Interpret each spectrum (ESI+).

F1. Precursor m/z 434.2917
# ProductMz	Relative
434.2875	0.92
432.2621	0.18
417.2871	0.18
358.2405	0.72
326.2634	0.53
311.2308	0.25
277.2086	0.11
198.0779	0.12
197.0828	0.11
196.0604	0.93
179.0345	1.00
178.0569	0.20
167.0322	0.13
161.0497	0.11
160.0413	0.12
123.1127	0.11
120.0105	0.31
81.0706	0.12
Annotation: Tentative composition C22H44NO5S+. tR 8.2 min.

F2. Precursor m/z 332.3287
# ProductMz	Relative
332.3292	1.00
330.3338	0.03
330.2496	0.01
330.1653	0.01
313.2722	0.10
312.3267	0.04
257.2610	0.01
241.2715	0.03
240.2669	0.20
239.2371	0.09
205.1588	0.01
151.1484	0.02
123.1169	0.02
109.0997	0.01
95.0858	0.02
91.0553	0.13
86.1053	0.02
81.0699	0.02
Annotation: Tentatively Benzyl-dimethyl-tetradecylammonium, CCCCCCCCCCCCCC[N+](C)(C)Cc1ccccc1 or a related isomer (C23H42N, [M]+). tR 8.2 min.
Fragment ions: 81.0699: C6H9+ | 91.0553: C7H7+ | 95.0858: C7H11+ | 109.0997: C8H13+ | 123.1169: C9H15+ | 151.1484: C11H19+ | 240.2669: C16H34N+ | 332.3292: C23H42N+ (precursor)
Structure candidates, most likely first: 0.58 Benzyl-dimethyl-tetradecylammonium, CCCCCCCCCCCCCC[N+](C)(C)Cc1ccccc1 as [M]+ | 0.07 Piptamine(antibiotic), CCCCCCCCCCCCCCCN(C)Cc1ccccc1 as [M+H]+ | 0.06 N-benzylhexadecan-1-amine, CCCCCCCCCCCCCCCCNCc1ccccc1 as [M+H]+ | 0.29 something else

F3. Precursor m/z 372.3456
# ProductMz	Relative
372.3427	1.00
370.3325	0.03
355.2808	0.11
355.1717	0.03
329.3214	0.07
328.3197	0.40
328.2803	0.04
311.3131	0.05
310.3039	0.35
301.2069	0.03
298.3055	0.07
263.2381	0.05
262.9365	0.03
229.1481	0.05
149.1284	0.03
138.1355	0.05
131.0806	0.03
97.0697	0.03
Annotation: Tentative composition C22H46NO3+. tR 8.2 min.

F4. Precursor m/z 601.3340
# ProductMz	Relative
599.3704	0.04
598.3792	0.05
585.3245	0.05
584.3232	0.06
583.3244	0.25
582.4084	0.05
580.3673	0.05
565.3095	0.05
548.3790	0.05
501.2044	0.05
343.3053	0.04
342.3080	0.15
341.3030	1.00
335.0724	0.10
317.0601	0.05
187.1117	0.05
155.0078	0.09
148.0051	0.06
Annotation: Likely the lipid LPI 18:0 (C27H53O12P, [M+H]+). tR 8.2 min.
Fragment ions: 187.1117: C13H15O+ | 335.0724: C9H20O11P+ | 341.3030: C21H41O3+ | 501.2044: C20H38O12P+ | 565.3095: C27H50O10P+ | 583.3244: C27H52O11P+

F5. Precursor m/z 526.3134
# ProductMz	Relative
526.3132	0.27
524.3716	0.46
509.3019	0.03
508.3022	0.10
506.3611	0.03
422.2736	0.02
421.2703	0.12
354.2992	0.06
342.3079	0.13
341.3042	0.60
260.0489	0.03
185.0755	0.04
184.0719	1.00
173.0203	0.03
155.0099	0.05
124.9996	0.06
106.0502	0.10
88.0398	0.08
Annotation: A weak lead: LPS 18:0, C24H48NO9P, [M+H]+. tR 8.3 min.
Fragment ions: 88.0398: C3H6NO2+ | 106.0502: C3H8NO3+ | 124.9996: C2H6O4P+ | 155.0099: C3H8O5P+ | 184.0719: C5H15NO4P+ | 341.3042: C21H41O3+ | 354.2992: C21H40NO3+ | 421.2703: C21H42O6P+ | 508.3022: C24H47NO8P+ | 526.3132: C24H49NO9P+ (precursor)

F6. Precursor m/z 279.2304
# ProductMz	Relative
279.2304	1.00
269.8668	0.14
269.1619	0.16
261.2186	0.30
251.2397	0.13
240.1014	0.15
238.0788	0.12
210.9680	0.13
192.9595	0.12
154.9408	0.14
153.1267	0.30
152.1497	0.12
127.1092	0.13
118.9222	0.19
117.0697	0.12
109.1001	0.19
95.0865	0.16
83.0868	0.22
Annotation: A weak lead: FA 18:3, C18H30O2, [M+H]+. tR 8.3 min.

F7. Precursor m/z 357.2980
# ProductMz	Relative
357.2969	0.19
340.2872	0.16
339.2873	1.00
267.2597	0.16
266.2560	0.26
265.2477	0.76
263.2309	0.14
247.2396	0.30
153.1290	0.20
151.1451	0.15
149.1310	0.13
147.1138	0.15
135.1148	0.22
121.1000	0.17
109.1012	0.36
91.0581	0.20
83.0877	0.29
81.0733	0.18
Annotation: Tentative composition C21H41O4+. This scan alone may not settle the call. Much of the strong signal is not assigned to this ion. tR 8.3 min.

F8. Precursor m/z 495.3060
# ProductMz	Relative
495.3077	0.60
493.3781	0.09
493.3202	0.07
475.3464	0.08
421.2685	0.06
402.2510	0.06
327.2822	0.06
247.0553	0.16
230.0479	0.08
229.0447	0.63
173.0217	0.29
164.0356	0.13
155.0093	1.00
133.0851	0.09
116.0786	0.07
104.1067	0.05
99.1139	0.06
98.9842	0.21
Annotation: A weak lead: LPG O-18:2, C24H47O8P, [M+H]+. tR 8.4 min.
Fragment ions: 98.9842: H4O4P+ | 133.0851: C6H13O3+ | 155.0093: C3H8O5P+ | 229.0447: C6H14O7P+ | 421.2685: C21H42O6P+ | 495.3077: C24H48O8P+ (precursor)

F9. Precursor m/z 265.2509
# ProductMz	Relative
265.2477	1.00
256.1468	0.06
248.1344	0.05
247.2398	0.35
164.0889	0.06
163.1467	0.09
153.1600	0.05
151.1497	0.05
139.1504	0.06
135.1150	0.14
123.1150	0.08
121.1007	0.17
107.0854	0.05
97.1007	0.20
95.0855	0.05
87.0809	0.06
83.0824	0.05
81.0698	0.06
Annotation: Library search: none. Candidate ion formulas, none certain: C18H33O+ (63% of fragment height). If C18H33O+: fragments: 247.2398 C18H31+, 163.1467 C12H19+, 135.1150 C10H15+, 123.1150 C9H15+, 121.1007 C9H13+, 107.0854 C8H11+, 97.1007 C7H13+, 95.0855 C7H11+, 87.0809 C5H11O+, 81.0698 C6H9+. Precursor loses H2O to 247.2398. tR 8.4 min.

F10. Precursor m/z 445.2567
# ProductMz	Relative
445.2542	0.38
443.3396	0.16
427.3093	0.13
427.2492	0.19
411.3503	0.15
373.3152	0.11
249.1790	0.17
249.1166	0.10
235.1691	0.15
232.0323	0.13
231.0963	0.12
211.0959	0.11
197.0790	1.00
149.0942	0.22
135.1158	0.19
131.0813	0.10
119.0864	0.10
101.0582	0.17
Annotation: Tentative composition C26H37O6+. tR 8.5 min.
Fragment ions: 101.0582: C5H9O2+ | 119.0864: C9H11+ | 135.1158: C10H15+ | 149.0942: C10H13O+ | 197.0790: C10H13O4+ | 211.0959: C11H15O4+ | 235.1691: C15H23O2+ | 427.2492: C26H35O5+ | 445.2542: C26H37O6+ (precursor)
Structure candidates for C26H36O6 [M+H]+, most likely first: 0.07 Bufotalin, CC(=O)OC1CC2(O)C3CCC4CC(O)CCC4(C)C3CCC2(C)C1c1ccc(=O)oc1 | 0.04 CCCCC(CCCCCOc1ccc(C(=O)O)c(O)c1CCC)c1cccc(O)c1O | 0.03 CCCc1c(OCCCCCCc2cc(C)c(O)c(O)c2C)ccc(C(=O)OCC)c1O | 0.86 something else

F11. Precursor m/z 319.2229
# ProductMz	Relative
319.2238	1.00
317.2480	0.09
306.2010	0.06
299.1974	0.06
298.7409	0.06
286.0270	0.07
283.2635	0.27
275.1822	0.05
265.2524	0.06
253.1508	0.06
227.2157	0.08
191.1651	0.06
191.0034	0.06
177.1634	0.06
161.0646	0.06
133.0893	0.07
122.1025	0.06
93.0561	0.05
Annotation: Tentative composition C20H31O3+. This scan alone may not settle the call. tR 8.5 min.

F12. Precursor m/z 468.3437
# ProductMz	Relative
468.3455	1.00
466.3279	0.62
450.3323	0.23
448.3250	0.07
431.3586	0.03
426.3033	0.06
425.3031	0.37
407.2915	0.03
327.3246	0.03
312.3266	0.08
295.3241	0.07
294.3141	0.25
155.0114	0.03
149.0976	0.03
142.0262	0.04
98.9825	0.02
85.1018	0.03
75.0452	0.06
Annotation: Composition C23H51NO6P+; not identified further. tR 8.5 min.
Fragment ions: 75.0452: C3H7O2+ | 85.1018: C6H13+ | 98.9825: H4O4P+ | 142.0262: C2H9NO4P+ | 294.3141: C20H40N+ | 312.3266: C20H42NO+ | 327.3246: C21H43O2+ | 407.2915: C21H44O5P+ | 425.3031: C21H46O6P+ | 450.3323: C23H49NO5P+ | 468.3455: C23H51NO6P+ (precursor)

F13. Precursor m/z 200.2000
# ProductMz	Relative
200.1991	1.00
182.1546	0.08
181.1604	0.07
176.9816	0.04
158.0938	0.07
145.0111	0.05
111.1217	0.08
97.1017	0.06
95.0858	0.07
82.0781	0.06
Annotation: Composition C12H26NO+; not identified further. This scan alone may not settle the call. tR 8.5 min.

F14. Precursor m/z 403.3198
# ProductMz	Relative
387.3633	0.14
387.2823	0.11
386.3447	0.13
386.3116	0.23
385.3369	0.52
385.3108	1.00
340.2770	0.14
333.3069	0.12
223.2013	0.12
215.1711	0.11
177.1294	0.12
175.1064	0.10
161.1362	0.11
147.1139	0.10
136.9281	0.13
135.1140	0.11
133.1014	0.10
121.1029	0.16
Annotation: Tentative composition C26H43O3+. Much of the strong signal is not assigned to this ion. tR 8.5 min.

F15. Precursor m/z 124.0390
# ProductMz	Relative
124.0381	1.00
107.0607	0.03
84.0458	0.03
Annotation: Composition C6H6NO2+; not identified further. This scan alone may not settle the call. tR 8.6 min.

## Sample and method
Organism: Mus musculus
Instrument: maXis
Preparation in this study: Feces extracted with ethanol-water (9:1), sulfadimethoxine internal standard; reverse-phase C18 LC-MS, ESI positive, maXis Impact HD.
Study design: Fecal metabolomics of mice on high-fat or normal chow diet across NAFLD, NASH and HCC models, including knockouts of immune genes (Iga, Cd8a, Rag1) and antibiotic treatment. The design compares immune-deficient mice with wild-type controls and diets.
Run details: extract: ethanol-water (9:1); health: FVB, NASH driven HCC; time: 5 months; material: feces; method: reverse phase C18, ESI positive, maXis Impact HD; strain: FVB; antibiotics: none; treatment: high-fat diet
Project: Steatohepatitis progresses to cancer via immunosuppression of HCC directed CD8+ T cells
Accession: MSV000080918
